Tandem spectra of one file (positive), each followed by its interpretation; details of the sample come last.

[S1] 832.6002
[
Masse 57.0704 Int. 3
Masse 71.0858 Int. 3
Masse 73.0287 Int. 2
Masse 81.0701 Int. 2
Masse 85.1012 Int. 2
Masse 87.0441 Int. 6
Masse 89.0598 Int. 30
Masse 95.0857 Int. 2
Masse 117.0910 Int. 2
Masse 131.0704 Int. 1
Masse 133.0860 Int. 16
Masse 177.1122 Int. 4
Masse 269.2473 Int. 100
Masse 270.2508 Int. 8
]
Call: Fragments with one fitting formula: 89.0598 C4H9O2+, 87.0441 C4H7O2+. Retention time: 7.5 min.

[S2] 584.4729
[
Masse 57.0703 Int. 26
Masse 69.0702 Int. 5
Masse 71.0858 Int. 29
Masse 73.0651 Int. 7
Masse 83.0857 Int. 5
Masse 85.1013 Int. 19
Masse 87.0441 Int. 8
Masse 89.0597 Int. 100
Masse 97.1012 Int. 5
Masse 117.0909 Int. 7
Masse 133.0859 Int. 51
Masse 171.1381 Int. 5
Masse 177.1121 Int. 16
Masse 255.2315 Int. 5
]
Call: [M+NH4]+ of C30H62O9; a weak lead is CCCCCCCCCCCCCCOCCOCCOCCOCCOCCOCCOCCOCCO or something close to it. Likely class: Organooxygen compounds. Retention time: 7.6 min.
Chance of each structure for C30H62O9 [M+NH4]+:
CCCCCCCCCCCCCCOCCOCCOCCOCCOCCOCCOCCOCCO (0.59)
other (0.41)
Annotated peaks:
57.0703 = C4H9+
69.0702 = C5H9+
71.0858 = C5H11+
73.0651 = C4H9O+
83.0857 = C6H11+
85.1013 = C6H13+
87.0441 = C4H7O2+
89.0597 = C4H9O2+
97.1012 = C7H13+
117.0909 = C6H13O2+
171.1381 = C10H19O2+
177.1121 = C8H17O4+
255.2315 = C16H31O2+

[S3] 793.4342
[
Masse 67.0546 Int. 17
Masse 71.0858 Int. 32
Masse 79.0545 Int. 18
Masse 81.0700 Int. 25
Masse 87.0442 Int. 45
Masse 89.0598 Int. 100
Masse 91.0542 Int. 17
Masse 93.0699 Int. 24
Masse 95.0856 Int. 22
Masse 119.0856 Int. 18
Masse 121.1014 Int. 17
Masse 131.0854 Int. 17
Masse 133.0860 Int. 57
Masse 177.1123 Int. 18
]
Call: Fragments with one fitting formula: 131.0854 C10H11+, 121.1014 C9H13+, 119.0856 C9H11+, 95.0856 C7H11+, 93.0699 C7H9+, 91.0542 C7H7+, 89.0598 C4H9O2+, 87.0442 C4H7O2+, 81.0700 C6H9+, 79.0545 C6H7+, 71.0858 C5H11+, 67.0546 C5H7+. Retention time: 7.5 min.

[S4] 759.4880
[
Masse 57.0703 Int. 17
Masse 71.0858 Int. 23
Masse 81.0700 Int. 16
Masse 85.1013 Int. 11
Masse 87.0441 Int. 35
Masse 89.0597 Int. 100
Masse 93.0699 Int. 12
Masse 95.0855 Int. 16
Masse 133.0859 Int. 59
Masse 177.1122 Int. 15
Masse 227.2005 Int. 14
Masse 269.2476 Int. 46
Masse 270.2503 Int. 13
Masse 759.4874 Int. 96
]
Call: Fragments with one fitting formula: 95.0855 C7H11+, 93.0699 C7H9+, 89.0597 C4H9O2+, 87.0441 C4H7O2+, 85.1013 C6H13+, 81.0700 C6H9+, 71.0858 C5H11+, 57.0703 C4H9+. Tentative formulas, best first: C40H71O13+ 0.45. Retention time: 7.5 min.

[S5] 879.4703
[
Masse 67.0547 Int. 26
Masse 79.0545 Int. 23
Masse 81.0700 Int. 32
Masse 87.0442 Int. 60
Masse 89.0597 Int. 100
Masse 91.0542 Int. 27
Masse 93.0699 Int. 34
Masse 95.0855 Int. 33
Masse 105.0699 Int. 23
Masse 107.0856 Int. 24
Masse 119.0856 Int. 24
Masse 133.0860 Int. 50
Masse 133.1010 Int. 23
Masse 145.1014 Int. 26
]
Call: Best ion formula, uncertain: C44H72NaO16+. This ion alone may not settle the call. Retention time: 7.5 min.
Annotated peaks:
67.0547 = C5H7+
79.0545 = C6H7+
81.0700 = C6H9+
87.0442 = C4H7O2+
89.0597 = C4H9O2+
91.0542 = C7H7+
93.0699 = C7H9+
95.0855 = C7H11+
105.0699 = C8H9+
107.0856 = C8H11+
119.0856 = C9H11+
145.1014 = C11H13+

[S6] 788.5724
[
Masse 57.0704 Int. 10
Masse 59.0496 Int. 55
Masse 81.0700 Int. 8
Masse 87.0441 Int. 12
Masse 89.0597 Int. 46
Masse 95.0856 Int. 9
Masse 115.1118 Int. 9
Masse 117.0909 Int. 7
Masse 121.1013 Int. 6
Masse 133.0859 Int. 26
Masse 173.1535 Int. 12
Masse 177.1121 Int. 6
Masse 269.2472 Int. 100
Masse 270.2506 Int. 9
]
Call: Best ion formula, uncertain: C39H82NO14+. Retention time: 7.5 min.
Chance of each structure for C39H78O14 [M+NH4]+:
CCCCCCCCCCCCCCC(=O)OCCOCCOCCOCCOCCOCCOCCOCCOCCOCCOCCOCCO (0.47)
other (0.53)
Annotated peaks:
57.0704 = C4H9+
59.0496 = C3H7O+
81.0700 = C6H9+
87.0441 = C4H7O2+
89.0597 = C4H9O2+
95.0856 = C7H11+
115.1118 = C7H15O+
117.0909 = C6H13O2+
121.1013 = C9H13+
173.1535 = C10H21O2+
177.1121 = C8H17O4+
269.2472 = C17H33O2+

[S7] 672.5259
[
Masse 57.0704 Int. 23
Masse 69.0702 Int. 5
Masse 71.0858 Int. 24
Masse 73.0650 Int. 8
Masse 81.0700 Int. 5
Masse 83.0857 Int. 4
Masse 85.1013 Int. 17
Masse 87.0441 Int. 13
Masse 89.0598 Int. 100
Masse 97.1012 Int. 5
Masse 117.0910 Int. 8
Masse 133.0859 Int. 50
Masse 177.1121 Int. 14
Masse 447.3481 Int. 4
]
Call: [M+NH4]+ of C34H70O11; a weak lead is CCCCCCCCCCCCCCOCCOCCOCCOCCOCCOCCOCCOCCOCCOCCO or something close to it. Likely class: Organooxygen compounds. Retention time: 7.5 min.
Chance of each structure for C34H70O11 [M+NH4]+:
CCCCCCCCCCCCCCOCCOCCOCCOCCOCCOCCOCCOCCOCCOCCO (0.58)
other (0.42)
Annotated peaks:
57.0704 = C4H9+
69.0702 = C5H9+
71.0858 = C5H11+
73.0650 = C4H9O+
81.0700 = C6H9+
83.0857 = C6H11+
85.1013 = C6H13+
87.0441 = C4H7O2+
89.0598 = C4H9O2+
97.1012 = C7H13+
117.0910 = C6H13O2+
177.1121 = C8H17O4+

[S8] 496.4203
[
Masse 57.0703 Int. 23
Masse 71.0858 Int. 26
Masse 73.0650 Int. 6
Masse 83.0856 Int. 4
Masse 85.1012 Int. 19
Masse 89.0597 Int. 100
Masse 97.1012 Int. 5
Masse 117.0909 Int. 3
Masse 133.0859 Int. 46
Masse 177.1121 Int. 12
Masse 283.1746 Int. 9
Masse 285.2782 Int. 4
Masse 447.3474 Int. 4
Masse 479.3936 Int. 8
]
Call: [M+NH4]+ of C26H54O7; a weak lead is 3,6,9,12,15,18-Hexaoxadotriacontan-1-ol, CCCCCCCCCCCCCCOCCOCCOCCOCCOCCOCCO or something close to it. Likely class: Organooxygen compounds. Retention time: 7.6 min.
Chance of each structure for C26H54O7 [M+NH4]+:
3,6,9,12,15,18-Hexaoxadotriacontan-1-ol, CCCCCCCCCCCCCCOCCOCCOCCOCCOCCOCCO (0.58)
other (0.42)
Annotated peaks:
57.0703 = C4H9+
71.0858 = C5H11+
73.0650 = C4H9O+
83.0856 = C6H11+
85.1012 = C6H13+
97.1012 = C7H13+
283.1746 = C12H27O7+
479.3936 = C26H55O7+ (NH3 lost)

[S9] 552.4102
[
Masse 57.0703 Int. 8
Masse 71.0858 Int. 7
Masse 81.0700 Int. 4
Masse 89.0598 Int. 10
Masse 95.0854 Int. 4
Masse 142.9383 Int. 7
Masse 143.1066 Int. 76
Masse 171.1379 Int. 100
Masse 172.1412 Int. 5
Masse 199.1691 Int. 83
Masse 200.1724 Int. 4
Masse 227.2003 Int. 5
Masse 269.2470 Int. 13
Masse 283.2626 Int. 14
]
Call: [M+NH4]+ of C28H54O9; a weak lead is CCCCCCCC(=O)OCCOCCOCCOCCOCCOCCOC(=O)CCCCCCC or something close to it. Retention time: 7.6 min.
Chance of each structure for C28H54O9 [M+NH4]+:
CCCCCCCC(=O)OCCOCCOCCOCCOCCOCCOC(=O)CCCCCCC (0.42)
CCCCCCCCCC(=O)OCCOCCOCCOCCOCCOCCOC(=O)CCCCC (0.30)
CCCCCCCC(=O)OCCOCCOCCOCCOCCOCCOC(=O)C(CC)CCCC (0.05)
other (0.23)
Annotated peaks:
57.0703 = C4H9+
71.0858 = C5H11+
89.0598 = C4H9O2+
143.1066 = C8H15O2+
171.1379 = C10H19O2+
199.1691 = C12H23O2+
227.2003 = C14H27O2+
269.2470 = C17H33O2+
283.2626 = C18H35O2+

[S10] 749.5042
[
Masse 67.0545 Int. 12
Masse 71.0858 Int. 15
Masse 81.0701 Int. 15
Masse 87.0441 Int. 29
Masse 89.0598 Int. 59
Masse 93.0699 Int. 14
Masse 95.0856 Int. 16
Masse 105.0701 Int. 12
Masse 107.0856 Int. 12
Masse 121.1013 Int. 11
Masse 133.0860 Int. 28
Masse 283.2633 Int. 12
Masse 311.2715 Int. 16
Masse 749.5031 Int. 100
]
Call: Tentative formulas, best first: C39H73O13+ 0.58. The first would be C39H72O13 as [M+H]+. Under C39H73O13+: main product ions: 283.2633 C18H35O2+, 121.1013 C9H13+, 107.0856 C8H11+, 105.0701 C8H9+, 95.0856 C7H11+, 93.0699 C7H9+, 89.0598 C4H9O2+, 87.0441 C4H7O2+, 81.0701 C6H9+, 71.0858 C5H11+, 67.0545 C5H7+. Retention time: 7.5 min.

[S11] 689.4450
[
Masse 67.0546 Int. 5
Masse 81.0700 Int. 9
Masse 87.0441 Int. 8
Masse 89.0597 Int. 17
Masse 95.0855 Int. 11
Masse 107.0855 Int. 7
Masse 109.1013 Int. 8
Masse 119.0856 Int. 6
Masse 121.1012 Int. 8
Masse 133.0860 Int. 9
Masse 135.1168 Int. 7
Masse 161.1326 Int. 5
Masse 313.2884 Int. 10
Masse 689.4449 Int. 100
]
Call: Best ion formula, uncertain: C34H66NaO12+. Retention time: 7.5 min.
Annotated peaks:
67.0546 = C5H7+
81.0700 = C6H9+
87.0441 = C4H7O2+
89.0597 = C4H9O2+
95.0855 = C7H11+
107.0855 = C8H11+
109.1013 = C8H13+
119.0856 = C9H11+
121.1012 = C9H13+
135.1168 = C10H15+
161.1326 = C12H17+
689.4449 = C34H66NaO12+ precursor

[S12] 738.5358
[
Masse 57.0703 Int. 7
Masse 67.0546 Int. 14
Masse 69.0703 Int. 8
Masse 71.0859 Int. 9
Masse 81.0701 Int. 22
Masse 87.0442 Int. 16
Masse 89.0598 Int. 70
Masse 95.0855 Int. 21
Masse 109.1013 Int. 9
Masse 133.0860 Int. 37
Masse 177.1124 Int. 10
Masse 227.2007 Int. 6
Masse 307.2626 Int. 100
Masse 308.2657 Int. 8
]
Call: [M+NH4]+ of C38H72O12; a weak lead is CCCCCC=CCC=CCCCCCCCC(=O)OCCOCCOCCOCCOCCOCCOCCOCCOCCOCCO or something close to it. Retention time: 7.5 min.
Chance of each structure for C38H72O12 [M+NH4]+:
CCCCCC=CCC=CCCCCCCCC(=O)OCCOCCOCCOCCOCCOCCOCCOCCOCCOCCO (0.67)
other (0.33)
Annotated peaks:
57.0703 = C4H9+
67.0546 = C5H7+
69.0703 = C5H9+
71.0859 = C5H11+
81.0701 = C6H9+
87.0442 = C4H7O2+
89.0598 = C4H9O2+
95.0855 = C7H11+
109.1013 = C8H13+
177.1124 = C8H17O4+
227.2007 = C14H27O2+
307.2626 = C20H35O2+

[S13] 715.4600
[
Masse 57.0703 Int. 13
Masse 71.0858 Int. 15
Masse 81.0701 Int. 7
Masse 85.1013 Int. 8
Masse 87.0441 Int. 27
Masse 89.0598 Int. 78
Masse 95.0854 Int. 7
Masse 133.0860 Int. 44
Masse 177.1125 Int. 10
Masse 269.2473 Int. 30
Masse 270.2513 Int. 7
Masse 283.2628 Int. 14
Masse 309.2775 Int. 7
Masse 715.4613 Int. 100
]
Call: Ion C36H68NaO12+, likely [M+Na]+ of C36H68O12; structure open. This ion alone may not settle the call. Retention time: 7.5 min.
Annotated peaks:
57.0703 = C4H9+
71.0858 = C5H11+
81.0701 = C6H9+
85.1013 = C6H13+
87.0441 = C4H7O2+
89.0598 = C4H9O2+
95.0854 = C7H11+
177.1125 = C8H17O4+
269.2473 = C17H33O2+
283.2628 = C18H35O2+
715.4613 = C36H68NaO12+ precursor

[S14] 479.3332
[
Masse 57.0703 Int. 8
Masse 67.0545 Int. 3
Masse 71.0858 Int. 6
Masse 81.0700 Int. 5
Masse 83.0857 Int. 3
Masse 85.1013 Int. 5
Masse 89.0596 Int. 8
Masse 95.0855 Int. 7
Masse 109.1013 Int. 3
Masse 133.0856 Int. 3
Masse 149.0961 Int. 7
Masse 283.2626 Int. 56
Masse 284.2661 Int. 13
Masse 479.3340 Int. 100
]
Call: Composition C26H48NaO6+; not identified further. This scan alone may not settle the call. Retention time: 7.7 min.
Annotated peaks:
57.0703 = C4H9+
67.0545 = C5H7+
71.0858 = C5H11+
81.0700 = C6H9+
83.0857 = C6H11+
85.1013 = C6H13+
95.0855 = C7H11+
109.1013 = C8H13+
149.0961 = C10H13O+
283.2626 = C18H35O2+ (C8H13NaO4 lost)
479.3340 = C26H48NaO6+ precursor

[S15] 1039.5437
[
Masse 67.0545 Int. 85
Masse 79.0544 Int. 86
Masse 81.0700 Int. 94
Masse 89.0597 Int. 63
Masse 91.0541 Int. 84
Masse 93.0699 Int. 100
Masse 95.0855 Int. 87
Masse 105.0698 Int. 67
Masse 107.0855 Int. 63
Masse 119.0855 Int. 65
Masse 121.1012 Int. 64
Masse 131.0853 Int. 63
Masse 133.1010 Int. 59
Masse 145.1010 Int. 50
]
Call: Fragments with one fitting formula: 145.1010 C11H13+, 131.0853 C10H11+, 121.1012 C9H13+, 119.0855 C9H11+, 107.0855 C8H11+, 105.0698 C8H9+, 95.0855 C7H11+, 93.0699 C7H9+, 91.0541 C7H7+, 89.0597 C4H9O2+, 81.0700 C6H9+, 79.0544 C6H7+, 67.0545 C5H7+. Retention time: 7.6 min.

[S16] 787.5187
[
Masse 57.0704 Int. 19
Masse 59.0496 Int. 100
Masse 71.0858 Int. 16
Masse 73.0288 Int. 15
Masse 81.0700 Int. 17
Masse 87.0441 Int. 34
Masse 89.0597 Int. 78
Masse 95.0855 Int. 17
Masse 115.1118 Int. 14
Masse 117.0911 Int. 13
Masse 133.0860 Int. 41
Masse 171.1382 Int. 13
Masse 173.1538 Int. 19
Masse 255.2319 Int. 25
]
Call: Best ion formula, uncertain: C40H76NaO13+. This ion alone may not settle the call. Retention time: 7.5 min.
Annotated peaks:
57.0704 = C4H9+
59.0496 = C3H7O+
71.0858 = C5H11+
73.0288 = C3H5O2+
81.0700 = C6H9+
87.0441 = C4H7O2+
89.0597 = C4H9O2+
95.0855 = C7H11+
115.1118 = C7H15O+
117.0911 = C6H13O2+
171.1382 = C10H19O2+
173.1538 = C10H21O2+
255.2319 = C16H31O2+

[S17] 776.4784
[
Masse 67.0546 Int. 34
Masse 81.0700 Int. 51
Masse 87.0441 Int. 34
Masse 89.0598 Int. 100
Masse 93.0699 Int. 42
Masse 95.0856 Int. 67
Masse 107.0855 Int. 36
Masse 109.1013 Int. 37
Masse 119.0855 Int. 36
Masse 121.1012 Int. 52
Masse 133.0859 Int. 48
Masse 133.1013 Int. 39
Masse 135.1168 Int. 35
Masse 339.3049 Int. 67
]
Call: Fragments with one fitting formula: 135.1168 C10H15+, 121.1012 C9H13+, 119.0855 C9H11+, 109.1013 C8H13+, 107.0855 C8H11+, 95.0856 C7H11+, 93.0699 C7H9+, 89.0598 C4H9O2+, 87.0441 C4H7O2+, 81.0700 C6H9+, 67.0546 C5H7+. Retention time: 7.5 min.

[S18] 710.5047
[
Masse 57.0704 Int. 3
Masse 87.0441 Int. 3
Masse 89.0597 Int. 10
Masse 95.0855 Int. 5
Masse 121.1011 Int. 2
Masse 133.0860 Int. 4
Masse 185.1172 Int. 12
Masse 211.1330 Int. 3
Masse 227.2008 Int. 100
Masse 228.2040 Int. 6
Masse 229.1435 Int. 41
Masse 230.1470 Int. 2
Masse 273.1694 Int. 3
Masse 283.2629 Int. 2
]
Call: Ion C36H72NO12+, likely [M+NH4]+ of C36H68O12; structure open. Retention time: 7.5 min.
Chance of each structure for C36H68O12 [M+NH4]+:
CCCCCCCCCCCC(=O)OCCOCCOCCOCCOCCOCCOCCOC(=O)CCCCCCCCC(=O)O (in silico) (0.18)
other (0.82)
Annotated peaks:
89.0597 = C4H9O2+
95.0855 = C7H11+
185.1172 = C10H17O3+
227.2008 = C14H27O2+
229.1435 = C12H21O4+

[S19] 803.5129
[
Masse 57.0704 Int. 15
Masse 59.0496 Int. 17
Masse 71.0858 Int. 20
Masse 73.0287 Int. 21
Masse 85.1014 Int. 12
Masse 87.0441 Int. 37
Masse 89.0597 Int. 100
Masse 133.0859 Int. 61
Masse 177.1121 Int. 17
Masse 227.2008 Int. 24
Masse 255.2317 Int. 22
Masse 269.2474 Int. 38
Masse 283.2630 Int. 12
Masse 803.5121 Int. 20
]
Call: Ion C40H76NaO14+, likely [M+Na]+ of C40H76O14; structure open. This ion alone may not settle the call. Retention time: 7.5 min.
Annotated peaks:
57.0704 = C4H9+
59.0496 = C3H7O+
71.0858 = C5H11+
73.0287 = C3H5O2+
85.1014 = C6H13+
87.0441 = C4H7O2+
89.0597 = C4H9O2+
177.1121 = C8H17O4+
227.2008 = C14H27O2+
255.2317 = C16H31O2+
269.2474 = C17H33O2+
283.2630 = C18H35O2+
803.5121 = C40H76NaO14+ precursor

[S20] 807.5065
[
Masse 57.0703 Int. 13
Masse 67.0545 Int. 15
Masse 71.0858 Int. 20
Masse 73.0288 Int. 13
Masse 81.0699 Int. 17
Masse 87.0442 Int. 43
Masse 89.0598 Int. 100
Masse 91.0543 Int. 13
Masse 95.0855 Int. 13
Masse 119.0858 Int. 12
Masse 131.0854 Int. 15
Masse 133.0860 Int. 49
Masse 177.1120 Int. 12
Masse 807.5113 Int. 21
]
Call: Fragments with one fitting formula: 131.0854 C10H11+, 119.0858 C9H11+, 95.0855 C7H11+, 91.0543 C7H7+, 89.0598 C4H9O2+, 87.0442 C4H7O2+, 81.0699 C6H9+, 73.0288 C3H5O2+, 71.0858 C5H11+, 67.0545 C5H7+, 57.0703 C4H9+. Retention time: 7.5 min.

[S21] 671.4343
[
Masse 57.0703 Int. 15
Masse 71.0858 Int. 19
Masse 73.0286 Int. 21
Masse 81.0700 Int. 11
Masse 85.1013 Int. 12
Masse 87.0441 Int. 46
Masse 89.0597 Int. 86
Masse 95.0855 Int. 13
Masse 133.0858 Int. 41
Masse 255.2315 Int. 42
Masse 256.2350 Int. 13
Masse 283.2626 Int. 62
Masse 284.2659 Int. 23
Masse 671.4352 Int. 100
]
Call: Fragments with one fitting formula: 95.0855 C7H11+, 89.0597 C4H9O2+, 87.0441 C4H7O2+, 85.1013 C6H13+, 81.0700 C6H9+, 73.0286 C3H5O2+, 71.0858 C5H11+, 57.0703 C4H9+. Tentative formulas, best first: C36H63O11+ 0.39. Retention time: 7.6 min.

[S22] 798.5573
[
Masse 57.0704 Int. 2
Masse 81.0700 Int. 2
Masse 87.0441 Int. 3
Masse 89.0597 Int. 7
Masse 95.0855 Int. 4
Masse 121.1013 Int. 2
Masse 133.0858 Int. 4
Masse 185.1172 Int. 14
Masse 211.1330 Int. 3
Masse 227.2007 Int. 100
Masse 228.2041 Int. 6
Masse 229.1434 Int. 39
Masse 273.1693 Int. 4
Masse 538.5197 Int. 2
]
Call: Ion C40H80NO14+, likely [M+NH4]+ of C40H76O14; structure open. Retention time: 7.5 min.
Chance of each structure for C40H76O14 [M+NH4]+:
CCCCCCCCCCCC(=O)OCCOCCOCCOCCOCCOCCOCCOCCOCCOC(=O)CCCCCCCCC(=O)O (in silico) (0.15)
other (0.85)
Annotated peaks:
89.0597 = C4H9O2+
95.0855 = C7H11+
185.1172 = C10H17O3+
227.2007 = C14H27O2+
229.1434 = C12H21O4+

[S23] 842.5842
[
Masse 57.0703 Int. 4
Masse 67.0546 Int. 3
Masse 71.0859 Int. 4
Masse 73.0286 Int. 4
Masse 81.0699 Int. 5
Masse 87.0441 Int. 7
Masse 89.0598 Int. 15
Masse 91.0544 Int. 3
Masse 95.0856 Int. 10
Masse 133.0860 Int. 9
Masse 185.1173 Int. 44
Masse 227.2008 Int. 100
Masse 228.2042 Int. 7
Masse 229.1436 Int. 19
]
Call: Ion C42H84NO15+, likely [M+NH4]+ of C42H80O15; structure open. Retention time: 7.5 min.
Chance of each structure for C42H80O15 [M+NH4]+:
CCCCCCCCCCCC(=O)OCCOCCOCCOCCOCCOCCOCCOCCOCCOCCOC(=O)CCCCCCCCC(=O)O (in silico) (0.18)
other (0.82)
Annotated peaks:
73.0286 = C3H5O2+
81.0699 = C6H9+
87.0441 = C4H7O2+
89.0598 = C4H9O2+
95.0856 = C7H11+
185.1173 = C10H17O3+
227.2008 = C14H27O2+
229.1436 = C12H21O4+

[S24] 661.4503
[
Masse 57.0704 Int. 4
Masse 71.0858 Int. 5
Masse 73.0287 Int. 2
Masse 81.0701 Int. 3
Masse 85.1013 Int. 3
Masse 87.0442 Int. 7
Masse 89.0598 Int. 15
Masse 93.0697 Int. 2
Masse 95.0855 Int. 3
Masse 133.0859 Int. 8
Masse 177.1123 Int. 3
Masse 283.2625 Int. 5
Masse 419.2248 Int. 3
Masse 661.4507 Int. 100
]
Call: Ion C35H65O11+, likely [M+H]+ of C35H64O11; structure open. This scan alone may not settle the call. Retention time: 7.5 min.
Chance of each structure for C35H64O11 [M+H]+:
CCCCCCCCCc1ccc(OCCOCCOCCOCCOCCOCCOCCOCCOCCOCCO)cc1 (0.27)
CCCCCCCCCc1ccccc1OCCOCCOCCOCCOCCOCCOCCOCCOCCOCCO (0.03)
other (0.70)
Annotated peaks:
57.0704 = C4H9+
71.0858 = C5H11+
73.0287 = C3H5O2+
81.0701 = C6H9+
85.1013 = C6H13+
87.0442 = C4H7O2+
89.0598 = C4H9O2+
93.0697 = C7H9+
95.0855 = C7H11+
177.1123 = C8H17O4+
283.2625 = C18H35O2+
661.4507 = C35H65O11+ precursor

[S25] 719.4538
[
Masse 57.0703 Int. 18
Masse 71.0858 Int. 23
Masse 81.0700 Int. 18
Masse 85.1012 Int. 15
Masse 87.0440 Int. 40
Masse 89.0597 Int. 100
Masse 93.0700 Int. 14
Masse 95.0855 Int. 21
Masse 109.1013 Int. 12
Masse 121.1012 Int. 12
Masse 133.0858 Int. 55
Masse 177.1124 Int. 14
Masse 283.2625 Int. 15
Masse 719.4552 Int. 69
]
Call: Fragments with one fitting formula: 121.1012 C9H13+, 109.1013 C8H13+, 95.0855 C7H11+, 93.0700 C7H9+, 89.0597 C4H9O2+, 87.0440 C4H7O2+, 85.1012 C6H13+, 81.0700 C6H9+, 71.0858 C5H11+, 57.0703 C4H9+. Retention time: 7.6 min.

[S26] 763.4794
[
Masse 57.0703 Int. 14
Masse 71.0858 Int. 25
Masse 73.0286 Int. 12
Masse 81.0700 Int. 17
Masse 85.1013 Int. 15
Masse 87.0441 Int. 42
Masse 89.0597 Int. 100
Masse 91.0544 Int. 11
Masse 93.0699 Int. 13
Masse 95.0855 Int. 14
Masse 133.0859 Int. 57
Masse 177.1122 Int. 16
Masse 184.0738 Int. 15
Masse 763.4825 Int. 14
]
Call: Best ion formula, uncertain: C37H72NaO14+. This ion alone may not settle the call. Retention time: 7.6 min.
Annotated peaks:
57.0703 = C4H9+
71.0858 = C5H11+
73.0286 = C3H5O2+
81.0700 = C6H9+
85.1013 = C6H13+
87.0441 = C4H7O2+
89.0597 = C4H9O2+
91.0544 = C7H7+
93.0699 = C7H9+
95.0855 = C7H11+
177.1122 = C8H17O4+
184.0738 = C9H12O4+•
763.4825 = C37H72NaO14+ precursor

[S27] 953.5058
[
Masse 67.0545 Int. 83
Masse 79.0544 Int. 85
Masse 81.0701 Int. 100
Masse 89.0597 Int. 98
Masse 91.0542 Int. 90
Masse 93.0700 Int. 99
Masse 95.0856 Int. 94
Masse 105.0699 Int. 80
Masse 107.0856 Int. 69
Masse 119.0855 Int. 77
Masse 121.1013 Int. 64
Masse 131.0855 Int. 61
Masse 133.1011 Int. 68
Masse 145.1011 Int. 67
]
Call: Ion C47H78NaO18+, likely [M+Na]+ of C47H78O18; structure open. This ion alone may not settle the call. Retention time: 7.5 min.
Annotated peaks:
67.0545 = C5H7+
79.0544 = C6H7+
81.0701 = C6H9+
89.0597 = C4H9O2+
91.0542 = C7H7+
93.0700 = C7H9+
95.0856 = C7H11+
105.0699 = C8H9+
107.0856 = C8H11+
119.0855 = C9H11+
121.1013 = C9H13+
131.0855 = C10H11+
145.1011 = C11H13+

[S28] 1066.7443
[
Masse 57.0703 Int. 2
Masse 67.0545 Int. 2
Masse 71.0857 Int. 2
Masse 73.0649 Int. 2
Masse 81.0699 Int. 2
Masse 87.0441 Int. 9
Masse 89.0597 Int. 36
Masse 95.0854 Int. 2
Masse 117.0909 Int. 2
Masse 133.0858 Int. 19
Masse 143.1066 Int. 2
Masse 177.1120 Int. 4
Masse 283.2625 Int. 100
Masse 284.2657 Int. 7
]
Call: Ion C52H108NO20+, likely [M+NH4]+ of C52H104O20; structure open. Retention time: 7.7 min.
Chance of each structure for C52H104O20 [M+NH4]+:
CCCCCCCCCCCCCCCC(=O)OCCOCCOCCOCCOCCOCCOCCOCCOCCOCCOCCOCCOCCOCCOCCOCCOCCOCCO (in silico) (0.20)
other (0.80)
Annotated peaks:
87.0441 = C4H7O2+
89.0597 = C4H9O2+
177.1120 = C8H17O4+
283.2625 = C18H35O2+

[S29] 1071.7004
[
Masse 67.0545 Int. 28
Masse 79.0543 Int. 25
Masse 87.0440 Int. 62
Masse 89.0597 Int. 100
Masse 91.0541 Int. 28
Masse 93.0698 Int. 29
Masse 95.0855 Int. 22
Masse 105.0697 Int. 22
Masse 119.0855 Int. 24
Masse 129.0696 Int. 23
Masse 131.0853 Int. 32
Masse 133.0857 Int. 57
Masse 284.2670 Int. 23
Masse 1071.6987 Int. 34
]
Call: Ion C52H104NaO20+, likely [M+Na]+ of C52H104O20; structure open. This ion alone may not settle the call. Retention time: 7.7 min.
Annotated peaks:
67.0545 = C5H7+
79.0543 = C6H7+
87.0440 = C4H7O2+
89.0597 = C4H9O2+
91.0541 = C7H7+
93.0698 = C7H9+
95.0855 = C7H11+
105.0697 = C8H9+
119.0855 = C9H11+
129.0696 = C10H9+
131.0853 = C10H11+
1071.6987 = C52H104NaO20+ precursor

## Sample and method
Organism: Homo sapiens
MS platform: Q Exactive
Study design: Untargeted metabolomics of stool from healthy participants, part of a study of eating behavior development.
Clinical group: healthy
Material: stool
Extract: ethanol-water (9:1)
Method: C18 RP-UHPLC, Q Exactive, positive mode
Title: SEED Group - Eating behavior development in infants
